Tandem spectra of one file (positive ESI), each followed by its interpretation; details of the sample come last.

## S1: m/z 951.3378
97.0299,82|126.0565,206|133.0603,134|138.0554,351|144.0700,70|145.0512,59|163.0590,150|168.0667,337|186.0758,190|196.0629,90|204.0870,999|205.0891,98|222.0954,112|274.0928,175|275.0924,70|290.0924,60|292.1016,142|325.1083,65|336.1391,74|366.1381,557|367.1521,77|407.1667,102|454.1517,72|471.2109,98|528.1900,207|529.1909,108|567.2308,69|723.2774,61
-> Ion formula probably C35H59N4O26+. Class: Organooxygen compounds. Retention 0.2 min.
Peak assignments: 133.0603 = C4H9N2O3+; 138.0554 = C7H8NO2+; 145.0512 = C7H5N4+; 186.0758 = C8H12NO4+; 204.0870 = C8H14NO5+; 274.0928 = C11H16NO7+; 290.0924 = C17H12N3O2+; 407.1667 = C16H27N2O10+; 529.1909 = C24H33O13+

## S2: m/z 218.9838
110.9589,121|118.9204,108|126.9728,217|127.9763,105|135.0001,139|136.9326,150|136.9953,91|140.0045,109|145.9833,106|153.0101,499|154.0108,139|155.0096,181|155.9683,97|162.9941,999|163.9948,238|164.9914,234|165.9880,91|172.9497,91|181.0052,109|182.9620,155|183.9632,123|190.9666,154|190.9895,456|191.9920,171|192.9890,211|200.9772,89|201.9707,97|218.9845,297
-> Ion formula probably C11H4ClO3+. Some main peaks are unassigned, so the spectrum may be mixed. Retention 0.3 min.

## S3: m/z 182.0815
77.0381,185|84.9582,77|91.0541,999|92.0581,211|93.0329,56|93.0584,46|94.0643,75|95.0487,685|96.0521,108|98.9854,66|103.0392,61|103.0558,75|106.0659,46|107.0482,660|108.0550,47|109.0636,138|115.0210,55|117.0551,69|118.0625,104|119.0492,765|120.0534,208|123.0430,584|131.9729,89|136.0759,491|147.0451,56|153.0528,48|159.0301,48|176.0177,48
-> [M+H]+ of C9H11NO3, probably Tyrosine, NC(Cc1ccc(O)cc1)C(=O)O. Class: Carboxylic acids and derivatives. A better scan would help confirm this. Retention 0.4 min.
Peak assignments: 77.0381 = C6H5+ phenyl; 91.0541 = C7H7+ benzyl/tropylium; 93.0329 = C6H5O+ from *c1ccc(O)cc1; 94.0643 = C6H8N+; 95.0487 = C6H7O+ from *c1ccc(O)cc1; 103.0392 = C4H7O3+; 106.0659 = C7H8N+; 117.0551 = C5H9O3+; 119.0492 = C8H7O+; 136.0759 = C8H10NO+ tyrosine immonium; 147.0451 = C9H7O2+
Possible structures for C9H11NO3 [M+H]+ (probability): Tyrosine, NC(Cc1ccc(O)cc1)C(=O)O, p=0.84; other, p=0.16

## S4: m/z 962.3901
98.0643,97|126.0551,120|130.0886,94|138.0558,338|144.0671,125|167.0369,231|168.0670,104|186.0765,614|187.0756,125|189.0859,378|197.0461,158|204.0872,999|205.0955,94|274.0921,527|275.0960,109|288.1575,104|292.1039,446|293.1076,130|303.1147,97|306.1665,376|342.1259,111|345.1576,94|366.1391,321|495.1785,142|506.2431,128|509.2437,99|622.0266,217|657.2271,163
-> Fragments with one fitting formula: 138.0558 C7H8NO2+, 126.0551 C6H8NO2+. No formula scored well. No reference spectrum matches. Retention 0.8 min.

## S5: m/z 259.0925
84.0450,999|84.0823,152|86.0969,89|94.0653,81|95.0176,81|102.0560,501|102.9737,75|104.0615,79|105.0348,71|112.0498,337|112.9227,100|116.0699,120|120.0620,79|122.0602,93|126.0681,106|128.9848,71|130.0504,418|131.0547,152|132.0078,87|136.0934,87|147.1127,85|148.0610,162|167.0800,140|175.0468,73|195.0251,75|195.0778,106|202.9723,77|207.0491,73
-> Ion formula probably C10H15N2O6+. Class: Carboxylic acids and derivatives. Retention 0.4 min.
Peak assignments: 84.0450 = C4H6NO+; 86.0969 = C5H12N+; 94.0653 = C6H8N+; 102.0560 = C4H8NO2+; 116.0699 = C5H10NO2+; 122.0602 = C7H8NO+; 130.0504 = C5H8NO3+; 148.0610 = C5H10NO4+

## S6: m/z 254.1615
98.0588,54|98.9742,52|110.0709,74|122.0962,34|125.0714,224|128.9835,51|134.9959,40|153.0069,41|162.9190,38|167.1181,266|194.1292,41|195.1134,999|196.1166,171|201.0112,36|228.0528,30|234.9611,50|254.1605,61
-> Tentatively Verpacamide A, NC(N)=NCCCC1NC(=O)C2CCCN2C1=O or a related isomer (C11H19N5O2, [M+H]+). Class: Carboxylic acids and derivatives. Retention 0.3 min.
Peak assignments: 110.0709 = C5H8N3+; 125.0714 = C6H9N2O+; 167.1181 = C9H15N2O+; 194.1292 = C10H16N3O+; 195.1134 = C10H15N2O2+; 254.1605 = C11H20N5O2+ precursor
Possible structures for C11H19N5O2 [M+H]+ (probability): Verpacamide A, NC(N)=NCCCC1NC(=O)C2CCCN2C1=O, p=0.64; other, p=0.36

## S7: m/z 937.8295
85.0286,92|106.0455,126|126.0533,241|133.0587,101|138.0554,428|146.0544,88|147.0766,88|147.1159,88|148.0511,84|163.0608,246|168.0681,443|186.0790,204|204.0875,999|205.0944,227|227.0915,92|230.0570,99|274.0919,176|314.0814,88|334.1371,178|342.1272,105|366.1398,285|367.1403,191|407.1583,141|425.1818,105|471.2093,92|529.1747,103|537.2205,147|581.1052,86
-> Fragments with one fitting formula: 147.0766 C5H11N2O3+, 138.0554 C7H8NO2+, 85.0286 C4H5O2+. No formula scored well. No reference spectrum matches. Retention 0.2 min.

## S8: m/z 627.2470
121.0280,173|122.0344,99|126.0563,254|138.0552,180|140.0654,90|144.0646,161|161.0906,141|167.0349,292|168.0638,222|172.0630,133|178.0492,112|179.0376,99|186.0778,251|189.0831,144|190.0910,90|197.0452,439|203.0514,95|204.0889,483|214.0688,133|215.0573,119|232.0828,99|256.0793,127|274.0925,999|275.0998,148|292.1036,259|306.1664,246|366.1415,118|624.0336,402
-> Fragments with one fitting formula: 138.0552 C7H8NO2+, 122.0344 C5H4N3O+. No formula scored well. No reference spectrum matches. Retention 0.7 min.

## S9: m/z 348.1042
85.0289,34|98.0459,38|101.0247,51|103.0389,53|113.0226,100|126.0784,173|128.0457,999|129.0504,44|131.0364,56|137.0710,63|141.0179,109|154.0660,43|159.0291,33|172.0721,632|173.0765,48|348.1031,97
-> Likely Cc1ncc([N+](=O)[O-])n1CCOC1OC(C(=O)O)C(O)C(O)C1O or a close isomer (C12H17N3O9, [M+H]+). Class: Organooxygen compounds. Retention 0.7 min.
Peak assignments: 103.0389 = C4H7O3+; 113.0226 = C5H5O3+; 128.0457 = C4H6N3O2+; 137.0710 = C7H9N2O+; 141.0179 = C6H5O4+; 154.0660 = C11H8N+; 172.0721 = C6H10N3O3+; 348.1031 = C12H18N3O9+ precursor
Possible structures for C12H17N3O9 [M+H]+ (probability): Cc1ncc([N+](=O)[O-])n1CCOC1OC(C(=O)O)C(O)C(O)C1O, p=0.77; other, p=0.23

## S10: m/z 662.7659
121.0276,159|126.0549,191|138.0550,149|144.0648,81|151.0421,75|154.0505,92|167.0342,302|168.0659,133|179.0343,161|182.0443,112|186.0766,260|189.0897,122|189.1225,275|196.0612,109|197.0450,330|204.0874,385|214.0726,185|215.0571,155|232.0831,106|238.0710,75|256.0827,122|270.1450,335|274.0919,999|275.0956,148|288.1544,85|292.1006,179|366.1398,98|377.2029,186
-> Fragments with one fitting formula: 168.0659 C8H10NO3+, 154.0505 C7H8NO3+, 138.0550 C7H8NO2+, 126.0549 C6H8NO2+. No formula scored well. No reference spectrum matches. Retention 0.7 min.

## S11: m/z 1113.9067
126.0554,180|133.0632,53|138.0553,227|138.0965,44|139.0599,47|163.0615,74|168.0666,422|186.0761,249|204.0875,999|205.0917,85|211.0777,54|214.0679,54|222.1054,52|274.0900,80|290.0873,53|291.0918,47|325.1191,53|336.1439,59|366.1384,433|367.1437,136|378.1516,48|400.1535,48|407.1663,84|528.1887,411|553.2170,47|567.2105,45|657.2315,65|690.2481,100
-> Fragments with one fitting formula: 138.0553 C7H8NO2+, 126.0554 C6H8NO2+. No formula scored well. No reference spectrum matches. Retention 0.2 min.

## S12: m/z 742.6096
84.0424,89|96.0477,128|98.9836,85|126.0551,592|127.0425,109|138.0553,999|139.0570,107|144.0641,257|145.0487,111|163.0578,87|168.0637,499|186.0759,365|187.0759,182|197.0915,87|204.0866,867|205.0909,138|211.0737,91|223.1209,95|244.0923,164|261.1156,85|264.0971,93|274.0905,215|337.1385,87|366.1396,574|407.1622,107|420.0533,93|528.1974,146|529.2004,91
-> Fragments with one fitting formula: 138.0553 C7H8NO2+, 126.0551 C6H8NO2+. No formula scored well. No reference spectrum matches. Retention 0.2 min.

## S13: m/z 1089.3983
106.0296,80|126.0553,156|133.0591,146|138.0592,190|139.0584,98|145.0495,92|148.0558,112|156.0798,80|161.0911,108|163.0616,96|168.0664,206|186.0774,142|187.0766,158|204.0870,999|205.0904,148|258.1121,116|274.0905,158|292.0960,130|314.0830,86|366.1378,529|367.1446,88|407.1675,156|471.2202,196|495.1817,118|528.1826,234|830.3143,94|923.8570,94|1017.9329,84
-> Fragments with one fitting formula: 168.0664 C8H10NO3+, 126.0553 C6H8NO2+. No formula scored well. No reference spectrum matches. Retention 0.2 min.

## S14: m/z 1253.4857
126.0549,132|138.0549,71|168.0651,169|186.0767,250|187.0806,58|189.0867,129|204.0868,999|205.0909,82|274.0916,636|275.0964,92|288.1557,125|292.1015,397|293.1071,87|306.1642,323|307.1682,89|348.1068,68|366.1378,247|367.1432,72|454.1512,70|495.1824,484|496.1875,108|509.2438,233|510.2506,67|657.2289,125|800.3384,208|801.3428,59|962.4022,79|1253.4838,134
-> Fragments with one fitting formula: 138.0549 C7H8NO2+, 126.0549 C6H8NO2+. No formula scored well. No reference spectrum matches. Retention 0.8 min.

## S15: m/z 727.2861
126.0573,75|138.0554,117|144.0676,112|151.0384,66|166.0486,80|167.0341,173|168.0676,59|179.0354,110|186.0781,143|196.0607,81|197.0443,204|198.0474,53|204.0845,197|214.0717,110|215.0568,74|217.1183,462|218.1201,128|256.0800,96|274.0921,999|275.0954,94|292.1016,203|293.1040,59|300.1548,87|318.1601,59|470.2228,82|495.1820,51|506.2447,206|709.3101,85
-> Fragments with one fitting formula: 138.0554 C7H8NO2+. Ranked ion formulas (unconfirmed): C28H47N4O18+, score 0.14. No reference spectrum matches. Retention 0.6 min.

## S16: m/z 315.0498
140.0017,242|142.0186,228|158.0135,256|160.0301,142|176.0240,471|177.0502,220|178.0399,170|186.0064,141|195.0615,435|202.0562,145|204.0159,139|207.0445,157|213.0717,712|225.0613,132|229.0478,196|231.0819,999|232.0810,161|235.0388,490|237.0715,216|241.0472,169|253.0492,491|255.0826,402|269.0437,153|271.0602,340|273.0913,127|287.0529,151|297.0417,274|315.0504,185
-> Ion formula C16H11O7+; adduct and structure open. A better scan would help confirm this. Some main peaks are unassigned, so the spectrum may be mixed. Retention 0.4 min.

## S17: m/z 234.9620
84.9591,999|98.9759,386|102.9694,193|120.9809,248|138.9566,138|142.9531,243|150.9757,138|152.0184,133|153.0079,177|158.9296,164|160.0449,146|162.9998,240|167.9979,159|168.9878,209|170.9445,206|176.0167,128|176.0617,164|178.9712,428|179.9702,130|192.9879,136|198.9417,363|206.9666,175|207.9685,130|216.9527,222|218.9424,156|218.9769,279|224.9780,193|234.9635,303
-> Likely inorganic or metal-containing ion. Retention 0.3 min.

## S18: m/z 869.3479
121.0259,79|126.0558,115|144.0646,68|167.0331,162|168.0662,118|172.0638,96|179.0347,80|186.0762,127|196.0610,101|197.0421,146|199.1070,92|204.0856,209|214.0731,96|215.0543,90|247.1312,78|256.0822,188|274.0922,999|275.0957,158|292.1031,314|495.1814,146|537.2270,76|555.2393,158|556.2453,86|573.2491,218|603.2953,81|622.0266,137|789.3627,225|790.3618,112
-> Fragments with one fitting formula: 168.0662 C8H10NO3+, 126.0558 C6H8NO2+. No formula scored well. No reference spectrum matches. Retention 0.8 min.

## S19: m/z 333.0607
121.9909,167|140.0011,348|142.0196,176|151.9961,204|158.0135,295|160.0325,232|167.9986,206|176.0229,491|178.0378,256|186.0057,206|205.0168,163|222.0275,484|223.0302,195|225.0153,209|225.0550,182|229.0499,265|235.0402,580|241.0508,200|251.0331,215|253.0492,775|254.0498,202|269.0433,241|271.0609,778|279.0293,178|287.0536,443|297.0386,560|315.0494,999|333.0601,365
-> Losses from the precursor: 3 H2O to 279.0293. No formula scored well. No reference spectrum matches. Retention 0.5 min.

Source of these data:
Organism or sample type: Mus musculus
Instrument: impact
Material: feces
Genotype: ApoE knockout
Study: ApoE-Knockout Mice Hypoxia Antibiotics
Accession: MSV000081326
